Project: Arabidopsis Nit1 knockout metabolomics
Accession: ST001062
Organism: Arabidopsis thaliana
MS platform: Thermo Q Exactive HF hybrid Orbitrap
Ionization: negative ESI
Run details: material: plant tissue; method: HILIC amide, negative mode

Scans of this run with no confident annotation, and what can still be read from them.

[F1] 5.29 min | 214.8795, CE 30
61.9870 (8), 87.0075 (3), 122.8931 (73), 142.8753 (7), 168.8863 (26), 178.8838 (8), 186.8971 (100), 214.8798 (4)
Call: Reads as inorganic or metal-containing ion.

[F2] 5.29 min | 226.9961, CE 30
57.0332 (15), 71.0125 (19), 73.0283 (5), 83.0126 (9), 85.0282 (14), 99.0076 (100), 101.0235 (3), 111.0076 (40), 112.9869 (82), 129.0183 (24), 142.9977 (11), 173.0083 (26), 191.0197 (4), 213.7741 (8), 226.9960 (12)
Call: Ion C6H8ClO7-, likely [M-H]- of C6H9ClO7; structure open.
Peaks: 226.9960 C6H8ClO7- (precursor); 173.0083 C6H5O6- (H3ClO lost); 142.9977 C5H3O5- (CH5ClO2 lost); 129.0183 C5H5O4- (CH3ClO3 lost); 112.9869 C4HO4-; 111.0076 C5H3O3-; 99.0076 C4H3O3-; 85.0282 C4H5O2-; 83.0126 C4H3O2-; 73.0283 C3H5O2-; 71.0125 C3H3O2-; 57.0332 C3H5O-
Structure candidates, most likely first: O=C1OC(C(O)CO)C2(O)OC12O as [M+Cl]-: 0.08; 5-[(1S)-1,2-dihydroxyethyl]-4-hydroperoxyoxolane-2,3-dione, O=C1OC(C(O)CO)C(OO)C1=O as [M+Cl]-: 0.07; 5-[(1S)-1,2-dihydroxyethyl]-3,3-dihydroxyoxolane-2,4-dione, O=C1OC(C(O)CO)C(=O)C1(O)O as [M+Cl]-: 0.06; O=C(O)C(O)C(O)C(Cl)C(O)C(=O)O as [M-H]- (in silico): 0.04; something else: 0.75

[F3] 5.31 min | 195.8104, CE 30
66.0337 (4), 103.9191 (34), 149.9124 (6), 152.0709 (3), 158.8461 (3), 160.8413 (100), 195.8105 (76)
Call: Reads as inorganic or metal-containing ion. A better scan would help confirm this.

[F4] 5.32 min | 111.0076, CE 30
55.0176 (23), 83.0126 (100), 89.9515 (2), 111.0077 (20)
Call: Ion C5H3O3-, likely [M-H]- of C5H4O3; structure open.
Peaks: 111.0077 C5H3O3- (precursor); 83.0126 C4H3O2- (CO lost); 55.0176 C3H3O- (C2O2 lost)

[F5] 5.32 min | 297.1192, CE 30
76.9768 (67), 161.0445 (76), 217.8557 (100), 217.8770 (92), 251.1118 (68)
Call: Tentative composition C11H21O9-.

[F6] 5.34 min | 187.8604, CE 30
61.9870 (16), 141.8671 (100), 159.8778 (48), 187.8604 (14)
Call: Reads as inorganic or metal-containing ion.

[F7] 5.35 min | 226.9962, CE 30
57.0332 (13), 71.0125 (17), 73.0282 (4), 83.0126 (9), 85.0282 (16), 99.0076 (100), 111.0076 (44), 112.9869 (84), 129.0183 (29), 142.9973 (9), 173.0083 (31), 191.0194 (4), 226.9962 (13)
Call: Ion C6H8ClO7-, likely [M-H]- of C6H9ClO7; structure open.
Peaks: 226.9962 C6H8ClO7- (precursor); 173.0083 C6H5O6- (H3ClO lost); 142.9973 C5H3O5- (CH5ClO2 lost); 129.0183 C5H5O4- (CH3ClO3 lost); 112.9869 C4HO4-; 111.0076 C5H3O3-; 99.0076 C4H3O3-; 85.0282 C4H5O2-; 83.0126 C4H3O2-; 71.0125 C3H3O2-; 57.0332 C3H5O-
Structure candidates, most likely first: O=C1OC(C(O)CO)C2(O)OC12O as [M+Cl]-: 0.08; 5-[(1S)-1,2-dihydroxyethyl]-4-hydroperoxyoxolane-2,3-dione, O=C1OC(C(O)CO)C(OO)C1=O as [M+Cl]-: 0.07; 5-[(1S)-1,2-dihydroxyethyl]-3,3-dihydroxyoxolane-2,4-dione, O=C1OC(C(O)CO)C(=O)C1(O)O as [M+Cl]-: 0.06; O=C(O)C(O)C(O)C(Cl)C(O)C(=O)O as [M-H]- (in silico): 0.04; something else: 0.75

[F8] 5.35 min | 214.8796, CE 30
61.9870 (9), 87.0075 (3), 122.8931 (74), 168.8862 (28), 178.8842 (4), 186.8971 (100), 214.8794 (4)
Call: Reads as inorganic or metal-containing ion.

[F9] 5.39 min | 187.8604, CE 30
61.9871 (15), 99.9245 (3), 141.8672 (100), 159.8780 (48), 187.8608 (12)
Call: Reads as inorganic or metal-containing ion.

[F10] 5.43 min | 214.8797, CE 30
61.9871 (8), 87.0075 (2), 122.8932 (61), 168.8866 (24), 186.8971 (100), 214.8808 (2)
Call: Reads as inorganic or metal-containing ion.

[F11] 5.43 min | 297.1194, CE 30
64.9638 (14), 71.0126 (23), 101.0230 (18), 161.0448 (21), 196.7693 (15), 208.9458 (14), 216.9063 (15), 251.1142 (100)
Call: Ion formula C11H21O9-; adduct and structure open.

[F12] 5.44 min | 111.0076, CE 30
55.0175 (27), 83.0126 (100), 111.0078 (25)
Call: Ion C5H3O3-, likely [M-H]- of C5H4O3; structure open. A better scan would help confirm this.
Peaks: 111.0078 C5H3O3- (precursor); 83.0126 C4H3O2- (CO lost); 55.0175 C3H3O- (C2O2 lost)
Structure candidates for C5H4O3 [M-H]-, most likely first: 3-hydroxy-2H-pyran-2-one, O=c1occcc1O: 0.12; 2-hydroxyfuran-3-carbaldehyde, O=Cc1ccoc1O: 0.05; 5-hydroxyfuran-2-carbaldehyde, O=Cc1ccc(O)o1: 0.05; 3-hydroxyfuran-2-carbaldehyde, O=Cc1occc1O: 0.04; 5-hydroxycyclopent-3-ene-1,2-dione, O=C1C=CC(O)C1=O (in silico): 0.03; something else: 0.71

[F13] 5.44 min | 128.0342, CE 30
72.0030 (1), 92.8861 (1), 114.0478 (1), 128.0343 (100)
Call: Tentative composition C5H6NO3-.

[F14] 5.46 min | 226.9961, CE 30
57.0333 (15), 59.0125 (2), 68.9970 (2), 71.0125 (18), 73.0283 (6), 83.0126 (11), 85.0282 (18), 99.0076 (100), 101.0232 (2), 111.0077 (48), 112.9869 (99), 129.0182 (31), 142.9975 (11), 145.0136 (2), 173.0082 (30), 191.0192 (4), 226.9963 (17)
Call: Ion C6H8ClO7-, likely [M-H]- of C6H9ClO7; structure open.
Peaks: 226.9963 C6H8ClO7- (precursor); 191.0192 C6H7O7- (HCl lost); 173.0082 C6H5O6- (H3ClO lost); 142.9975 C5H3O5- (CH5ClO2 lost); 129.0182 C5H5O4- (CH3ClO3 lost); 112.9869 C4HO4-; 111.0077 C5H3O3-; 99.0076 C4H3O3-; 85.0282 C4H5O2-; 83.0126 C4H3O2-; 73.0283 C3H5O2-; 71.0125 C3H3O2-; 57.0333 C3H5O-
Structure candidates, most likely first: O=C1OC(C(O)CO)C2(O)OC12O as [M+Cl]-: 0.08; 5-[(1S)-1,2-dihydroxyethyl]-4-hydroperoxyoxolane-2,3-dione, O=C1OC(C(O)CO)C(OO)C1=O as [M+Cl]-: 0.07; 5-[(1S)-1,2-dihydroxyethyl]-3,3-dihydroxyoxolane-2,4-dione, O=C1OC(C(O)CO)C(=O)C1(O)O as [M+Cl]-: 0.06; O=C(O)C(O)C(O)C(Cl)C(O)C(=O)O as [M-H]- (in silico): 0.04; something else: 0.75

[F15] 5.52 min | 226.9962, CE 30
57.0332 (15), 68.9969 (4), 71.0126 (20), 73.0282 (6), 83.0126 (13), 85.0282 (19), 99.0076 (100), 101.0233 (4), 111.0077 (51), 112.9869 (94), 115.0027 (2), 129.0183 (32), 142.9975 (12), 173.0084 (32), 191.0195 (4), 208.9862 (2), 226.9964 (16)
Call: Ion C6H8ClO7-, likely [M-H]- of C6H9ClO7; structure open.
Peaks: 226.9964 C6H8ClO7- (precursor); 191.0195 C6H7O7- (HCl lost); 173.0084 C6H5O6- (H3ClO lost); 142.9975 C5H3O5- (CH5ClO2 lost); 129.0183 C5H5O4- (CH3ClO3 lost); 112.9869 C4HO4-; 111.0077 C5H3O3-; 99.0076 C4H3O3-; 85.0282 C4H5O2-; 83.0126 C4H3O2-; 73.0282 C3H5O2-; 71.0126 C3H3O2-; 68.9969 C3HO2-; 57.0332 C3H5O-
Structure candidates, most likely first: O=C1OC(C(O)CO)C2(O)OC12O as [M+Cl]-: 0.08; 5-[(1S)-1,2-dihydroxyethyl]-4-hydroperoxyoxolane-2,3-dione, O=C1OC(C(O)CO)C(OO)C1=O as [M+Cl]-: 0.07; 5-[(1S)-1,2-dihydroxyethyl]-3,3-dihydroxyoxolane-2,4-dione, O=C1OC(C(O)CO)C(=O)C1(O)O as [M+Cl]-: 0.06; O=C(O)C(O)C(O)C(Cl)C(O)C(=O)O as [M-H]- (in silico): 0.04; something else: 0.75

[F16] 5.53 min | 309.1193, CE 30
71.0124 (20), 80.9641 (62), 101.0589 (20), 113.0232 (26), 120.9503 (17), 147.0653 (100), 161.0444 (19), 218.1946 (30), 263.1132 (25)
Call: Ion formula C12H21O9-; adduct and structure open. A better scan would help confirm this.
Peaks: 263.1132 C11H19O7- (CH2O2 lost); 161.0444 C6H9O5-; 147.0653 C6H11O4-; 113.0232 C5H5O3-; 101.0589 C5H9O2-; 71.0124 C3H3O2-

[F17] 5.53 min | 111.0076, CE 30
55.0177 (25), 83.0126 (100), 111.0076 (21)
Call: Ion C5H3O3-, likely [M-H]- of C5H4O3; structure open. A better scan would help confirm this.
Peaks: 111.0076 C5H3O3- (precursor); 83.0126 C4H3O2- (CO lost); 55.0177 C3H3O- (C2O2 lost)

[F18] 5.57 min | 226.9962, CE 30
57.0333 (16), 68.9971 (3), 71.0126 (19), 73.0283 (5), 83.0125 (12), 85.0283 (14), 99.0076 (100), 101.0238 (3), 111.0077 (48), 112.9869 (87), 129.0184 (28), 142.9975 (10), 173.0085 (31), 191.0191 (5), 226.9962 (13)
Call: Ion C6H8ClO7-, likely [M-H]- of C6H9ClO7; structure open.
Peaks: 226.9962 C6H8ClO7- (precursor); 191.0191 C6H7O7- (HCl lost); 173.0085 C6H5O6- (H3ClO lost); 142.9975 C5H3O5- (CH5ClO2 lost); 129.0184 C5H5O4- (CH3ClO3 lost); 112.9869 C4HO4-; 111.0077 C5H3O3-; 99.0076 C4H3O3-; 85.0283 C4H5O2-; 83.0125 C4H3O2-; 73.0283 C3H5O2-; 71.0126 C3H3O2-; 57.0333 C3H5O-
Structure candidates, most likely first: O=C1OC(C(O)CO)C2(O)OC12O as [M+Cl]-: 0.08; 5-[(1S)-1,2-dihydroxyethyl]-4-hydroperoxyoxolane-2,3-dione, O=C1OC(C(O)CO)C(OO)C1=O as [M+Cl]-: 0.07; 5-[(1S)-1,2-dihydroxyethyl]-3,3-dihydroxyoxolane-2,4-dione, O=C1OC(C(O)CO)C(=O)C1(O)O as [M+Cl]-: 0.06; O=C(O)C(O)C(O)C(Cl)C(O)C(=O)O as [M-H]- (in silico): 0.04; something else: 0.75

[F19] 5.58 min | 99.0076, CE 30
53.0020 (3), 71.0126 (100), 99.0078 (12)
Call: Ion formula C4H3O3-; adduct and structure open. A better scan would help confirm this.
Peaks: 99.0078 C4H3O3- (precursor); 71.0126 C3H3O2- (CO lost)

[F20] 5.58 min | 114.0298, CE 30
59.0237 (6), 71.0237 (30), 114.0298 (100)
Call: Ion C3H4N3O2-, likely [M-H]- of C3H5N3O2; structure open. A better scan would help confirm this.
Peaks: 114.0298 C3H4N3O2- (precursor); 71.0237 C2H3N2O- (HNCO lost)
Structure candidates for C3H5N3O2 [M-H]-, most likely first: 1-Aminohydantoin, NN1CC(=O)NC1=O: 0.26; something else: 0.74

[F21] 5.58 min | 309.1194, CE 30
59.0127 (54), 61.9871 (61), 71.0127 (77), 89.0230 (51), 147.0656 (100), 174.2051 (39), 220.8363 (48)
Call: Tentative composition C12H21O9-. A better scan would help confirm this.
Peaks: 147.0656 C6H11O4-; 89.0230 C3H5O3-; 71.0127 C3H3O2-; 59.0127 C2H3O2-

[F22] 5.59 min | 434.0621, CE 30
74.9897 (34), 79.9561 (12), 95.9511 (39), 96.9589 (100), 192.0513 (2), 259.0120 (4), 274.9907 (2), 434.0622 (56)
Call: [M-H]- of C13H25NO9S3; best candidate, uncertain: 5-Methylthio-n-pentyl glucosinolate, CSCCCCCC(=NOS(=O)(=O)O)SC1OC(CO)C(O)C(O)C1O.
Peaks: 434.0622 C13H24NO9S3- (precursor); 96.9589 HO4S-; 74.9897 C2H3OS-
Structure candidates for C13H25NO9S3 [M-H]-, most likely first: 5-Methylthio-n-pentyl glucosinolate, CSCCCCCC(=NOS(=O)(=O)O)SC1OC(CO)C(O)C(O)C1O: 0.68; something else: 0.32
